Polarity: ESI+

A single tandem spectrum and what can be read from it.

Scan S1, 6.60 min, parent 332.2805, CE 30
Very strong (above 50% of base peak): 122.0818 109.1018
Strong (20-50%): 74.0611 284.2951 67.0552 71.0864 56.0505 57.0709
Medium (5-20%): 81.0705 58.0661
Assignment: Best ion formula, uncertain: C18H38NO4+. Likely class: Fatty Acyls. Estimated probability 0.89.
Peak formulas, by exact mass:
122.0818 C4H12NO3+
109.1018 C8H13+
81.0705 C6H9+
74.0611 C3H8NO+
71.0864 C5H11+
67.0552 C5H7+
58.0661 C3H8N+
57.0709 C4H9+
56.0505 C3H6N+
Candidates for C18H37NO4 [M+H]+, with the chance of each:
0.13 [bis(2-hydroxyethyl)amino] tetradecanoate, CCCCCCCCCCCCCC(=O)ON(CCO)CCO
0.04 CCCCCCCCCCCCCC(=O)NC(CO)(CO)CO
0.83 something else
